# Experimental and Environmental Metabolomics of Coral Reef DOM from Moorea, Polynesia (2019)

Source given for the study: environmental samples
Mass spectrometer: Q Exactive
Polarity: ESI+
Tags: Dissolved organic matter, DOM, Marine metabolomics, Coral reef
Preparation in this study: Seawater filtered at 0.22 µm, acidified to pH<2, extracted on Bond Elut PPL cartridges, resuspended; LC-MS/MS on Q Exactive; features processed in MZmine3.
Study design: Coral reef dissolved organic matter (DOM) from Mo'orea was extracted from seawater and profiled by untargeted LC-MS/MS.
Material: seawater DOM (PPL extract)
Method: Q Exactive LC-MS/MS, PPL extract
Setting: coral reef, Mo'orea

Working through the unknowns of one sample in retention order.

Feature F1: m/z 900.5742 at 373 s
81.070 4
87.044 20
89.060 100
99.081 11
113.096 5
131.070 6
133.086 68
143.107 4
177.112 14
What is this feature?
Best ion formula, uncertain: C40H86NO20+. Estimated probability 0.51.
Assigned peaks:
  87.044: C4H7O2+
  89.060: C4H9O2+
  99.081: C6H11O+
  113.096: C7H13O+
  131.070: C6H11O3+
  133.086: C6H13O3+
  143.107: C8H15O2+
  177.112: C8H17O4+

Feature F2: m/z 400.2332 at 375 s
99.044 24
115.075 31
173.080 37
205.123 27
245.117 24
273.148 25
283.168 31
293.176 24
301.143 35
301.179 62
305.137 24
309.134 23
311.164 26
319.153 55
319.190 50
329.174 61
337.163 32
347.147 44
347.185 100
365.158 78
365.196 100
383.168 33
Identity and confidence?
Likely formula C20H30O7 ([M+NH4]+, ion C20H34NO7+). Estimated probability 0.89.
Assigned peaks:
  99.044: C5H7O2+
  115.075: C6H11O2+
  173.080: C8H13O4+
  205.123: C13H17O2+
  273.148: C17H21O3+
  283.168: C19H23O2+
  293.176: C17H25O4+
  301.143: C18H21O4+
  301.179: C19H25O3+
  305.137: C17H21O5+
  311.164: C20H23O3+
  319.153: C18H23O5+
  319.190: C19H27O4+
  329.174: C20H25O4+
  347.185: C20H27O5+
  365.196: C20H29O6+

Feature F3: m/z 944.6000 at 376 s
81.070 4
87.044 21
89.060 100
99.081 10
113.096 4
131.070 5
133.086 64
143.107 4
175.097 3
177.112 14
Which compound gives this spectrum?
Best ion formula, uncertain: C42H90NO21+. Estimated probability 0.61.
Assigned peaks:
  87.044: C4H7O2+
  89.060: C4H9O2+
  99.081: C6H11O+
  131.070: C6H11O3+
  133.086: C6H13O3+
  177.112: C8H17O4+

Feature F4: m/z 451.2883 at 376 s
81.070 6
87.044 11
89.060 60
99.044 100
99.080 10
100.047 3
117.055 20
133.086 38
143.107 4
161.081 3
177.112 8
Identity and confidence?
Low-mass fragments fit 133.086 C6H13O3+, 117.055 C5H9O3+, 99.080 C6H11O+, 99.044 C5H7O2+, 89.060 C4H9O2+, 87.044 C4H7O2+, 81.070 C6H9+. Commonly read as 133.086 (polyethylene glycol unit), 89.060 (polyethylene glycol unit), though other structures fit. No formula scored well. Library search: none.

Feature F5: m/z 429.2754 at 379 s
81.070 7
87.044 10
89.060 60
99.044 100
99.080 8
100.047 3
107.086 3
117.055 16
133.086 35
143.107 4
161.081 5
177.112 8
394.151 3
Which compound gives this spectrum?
Low-mass fragments fit 133.086 C6H13O3+, 117.055 C5H9O3+, 99.080 C6H11O+, 99.044 C5H7O2+, 89.060 C4H9O2+, 87.044 C4H7O2+, 81.070 C6H9+. Commonly read as 133.086 (polyethylene glycol unit), 89.060 (polyethylene glycol unit), though other structures fit. No formula scored well. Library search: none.

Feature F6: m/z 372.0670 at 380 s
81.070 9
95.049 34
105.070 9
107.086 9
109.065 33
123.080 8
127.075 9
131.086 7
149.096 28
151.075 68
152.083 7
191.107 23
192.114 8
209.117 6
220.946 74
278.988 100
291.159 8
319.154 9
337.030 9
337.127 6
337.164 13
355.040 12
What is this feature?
Mass differences fit NH3 to 355.040. Low-mass fragments fit 149.096 C10H13O+, 131.086 C10H11+, 127.075 C7H11O2+, 123.080 C8H11O+, 109.065 C7H9O+, 107.086 C8H11+, 105.070 C8H9+, 95.049 C6H7O+, 81.070 C6H9+. Ranked ion formulas (unconfirmed): C15H19NO6PS+ 0.34. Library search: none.

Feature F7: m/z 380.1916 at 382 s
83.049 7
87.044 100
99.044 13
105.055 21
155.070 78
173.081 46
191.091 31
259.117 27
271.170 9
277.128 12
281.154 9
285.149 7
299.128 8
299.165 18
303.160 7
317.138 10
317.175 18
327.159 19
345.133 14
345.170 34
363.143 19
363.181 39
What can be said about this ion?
Tentatively CC(O)CC(=O)OC(C)CC(=O)OC(C)CC(=O)OC(C)CC(=O)O (C16H26O9, [M+NH4]+). Estimated probability 0.67.
Assigned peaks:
  83.049: C5H7O+
  87.044: C4H7O2+
  99.044: C5H7O2+
  105.055: C4H9O3+
  155.070: C8H11O3+
  173.081: C8H13O4+
  191.091: C8H15O5+
  259.117: C12H19O6+
  277.128: C12H21O7+
Ranked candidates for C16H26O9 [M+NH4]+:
  0.67 CC(O)CC(=O)OC(C)CC(=O)OC(C)CC(=O)OC(C)CC(=O)O
  0.33 something else

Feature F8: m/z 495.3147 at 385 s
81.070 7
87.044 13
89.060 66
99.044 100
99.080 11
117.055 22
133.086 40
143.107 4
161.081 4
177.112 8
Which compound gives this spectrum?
Low-mass fragments fit 133.086 C6H13O3+, 117.055 C5H9O3+, 99.080 C6H11O+, 99.044 C5H7O2+, 89.060 C4H9O2+, 87.044 C4H7O2+, 81.070 C6H9+. Commonly read as 133.086 (polyethylene glycol unit), 89.060 (polyethylene glycol unit), though other structures fit. No formula scored well. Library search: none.

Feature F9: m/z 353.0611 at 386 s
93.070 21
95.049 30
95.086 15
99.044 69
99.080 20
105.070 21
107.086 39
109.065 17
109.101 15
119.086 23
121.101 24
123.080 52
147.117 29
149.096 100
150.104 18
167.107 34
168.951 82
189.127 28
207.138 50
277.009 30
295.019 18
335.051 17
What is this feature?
Mass differences fit H2O to 335.051. Low-mass fragments fit 149.096 C10H13O+, 147.117 C11H15+, 123.080 C8H11O+, 121.101 C9H13+, 119.086 C9H11+, 109.101 C8H13+, 109.065 C7H9O+, 107.086 C8H11+, 105.070 C8H9+, 99.080 C6H11O+, 99.044 C5H7O2+, 95.086 C7H11+, 95.049 C6H7O+, 93.070 C7H9+. Ranked ion formulas (unconfirmed): C16H18O5PS+ 0.24; C18H18KO3S+ 0.09. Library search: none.

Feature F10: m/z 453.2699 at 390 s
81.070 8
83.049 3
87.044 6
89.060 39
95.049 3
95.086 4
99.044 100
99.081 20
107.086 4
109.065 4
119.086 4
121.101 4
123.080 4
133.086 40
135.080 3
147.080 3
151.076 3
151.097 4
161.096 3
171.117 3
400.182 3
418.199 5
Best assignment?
Best ion formula, uncertain: C21H41O10+. Another ion of the same compound would help confirm this. Estimated probability 0.88.
Assigned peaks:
  81.070: C6H9+
  87.044: C4H7O2+
  89.060: C4H9O2+
  99.044: C5H7O2+
  99.081: C6H11O+
  107.086: C8H11+
  109.065: C7H9O+
  133.086: C6H13O3+

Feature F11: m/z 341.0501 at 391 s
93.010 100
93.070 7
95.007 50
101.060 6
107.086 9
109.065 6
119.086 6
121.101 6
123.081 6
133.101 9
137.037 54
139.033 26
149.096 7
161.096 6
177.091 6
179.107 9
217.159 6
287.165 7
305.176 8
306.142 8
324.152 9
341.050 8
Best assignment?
Low-mass fragments fit 133.101 C10H13+, 123.081 C8H11O+, 121.101 C9H13+, 119.086 C9H11+, 109.065 C7H9O+, 107.086 C8H11+, 101.060 C5H9O2+, 93.070 C7H9+. No formula scored well. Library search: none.

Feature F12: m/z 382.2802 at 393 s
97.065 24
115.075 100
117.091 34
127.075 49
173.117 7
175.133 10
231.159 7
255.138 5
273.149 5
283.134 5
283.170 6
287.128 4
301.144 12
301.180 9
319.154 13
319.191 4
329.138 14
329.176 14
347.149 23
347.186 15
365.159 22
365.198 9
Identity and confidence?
Likely formula C18H36O7 ([M+NH4]+, ion C18H40NO7+). A better scan would help confirm this. Estimated probability 0.91.
Assigned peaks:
  97.065: C6H9O+
  115.075: C6H11O2+
  117.091: C6H13O2+
  127.075: C7H11O2+
  173.117: C9H17O3+
  175.133: C9H19O3+

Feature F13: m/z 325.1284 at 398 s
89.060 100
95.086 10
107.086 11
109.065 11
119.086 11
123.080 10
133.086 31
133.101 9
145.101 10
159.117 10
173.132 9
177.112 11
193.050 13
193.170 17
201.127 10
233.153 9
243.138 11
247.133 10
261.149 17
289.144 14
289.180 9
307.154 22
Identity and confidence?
Likely formula C16H20O7 ([M+H]+, ion C16H21O7+). Estimated probability 0.87.
Assigned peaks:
  89.060: C4H9O2+
  95.086: C7H11+
  107.086: C8H11+
  109.065: C7H9O+
  119.086: C9H11+
  123.080: C8H11O+
  133.086: C6H13O3+
  133.101: C10H13+
  145.101: C11H13+
  159.117: C12H15+
  173.132: C13H17+
  177.112: C8H17O4+
  193.050: C10H9O4+
  201.127: C14H17O+
  247.133: C15H19O3+

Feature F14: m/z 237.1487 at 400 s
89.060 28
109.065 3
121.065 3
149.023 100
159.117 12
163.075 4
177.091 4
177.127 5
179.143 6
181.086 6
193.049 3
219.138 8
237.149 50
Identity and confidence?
Likely formula C14H20O3 ([M+H]+, ion C14H21O3+). Some main peaks are unassigned, so the spectrum may be mixed.

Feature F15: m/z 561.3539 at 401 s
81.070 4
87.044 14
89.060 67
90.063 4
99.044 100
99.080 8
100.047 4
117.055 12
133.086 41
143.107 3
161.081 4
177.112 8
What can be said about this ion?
Low-mass fragments fit 133.086 C6H13O3+, 117.055 C5H9O3+, 99.080 C6H11O+, 99.044 C5H7O2+, 89.060 C4H9O2+, 87.044 C4H7O2+. Commonly read as 133.086 (polyethylene glycol unit), 89.060 (polyethylene glycol unit), though other structures fit. Ranked ion formulas (unconfirmed): C31H49N2O7+ 0.41. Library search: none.
